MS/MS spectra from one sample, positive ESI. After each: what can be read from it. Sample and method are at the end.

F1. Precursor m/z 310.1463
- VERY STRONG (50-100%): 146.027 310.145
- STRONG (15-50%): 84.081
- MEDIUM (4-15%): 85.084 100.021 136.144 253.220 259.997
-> Tentative composition C16H24NO3S+. This scan alone may not settle the call. (p = 0.80). RT = 2.1 min.
Annotated peaks: 310.145 = C16H24NO3S+ (precursor); 146.027 = C5H8NO2S+; 100.021 = C4H6NS+; 84.081 = C5H10N+
Possible structures for C16H23NO3S [M+H]+ (probability): CCC(C)(C)c1ccc(OCC2NC(C(=O)O)CS2)cc1, p=0.25; Cc1ccc(C(C)(C)C)c(OCC2NC(C(=O)O)CS2)c1, p=0.08; not listed, p=0.67

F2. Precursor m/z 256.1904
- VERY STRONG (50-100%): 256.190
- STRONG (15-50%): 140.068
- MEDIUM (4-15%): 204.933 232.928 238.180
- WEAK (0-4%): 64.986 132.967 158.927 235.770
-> Tentative composition C14H26NO3+. This scan alone may not settle the call. RT = 2.1 min

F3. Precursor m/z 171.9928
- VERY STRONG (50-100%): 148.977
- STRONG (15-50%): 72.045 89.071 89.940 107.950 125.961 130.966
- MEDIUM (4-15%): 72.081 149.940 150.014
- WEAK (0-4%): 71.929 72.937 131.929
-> Reads as inorganic or metal-containing ion. (p = 0.80). RT = 2.2 min

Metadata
Source: Rattus norvegicus
Mass spectrometer: Q Exactive
Study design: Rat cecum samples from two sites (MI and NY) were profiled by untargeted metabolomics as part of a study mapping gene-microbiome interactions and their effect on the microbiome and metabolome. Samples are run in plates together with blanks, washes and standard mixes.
Run details: material: cecum; method: C18 reverse phase, positive mode, Q Exactive; extract: 50% MeOH; setting: site MI
Title: CMI - SEED - Cecum Metabolomics
MassIVE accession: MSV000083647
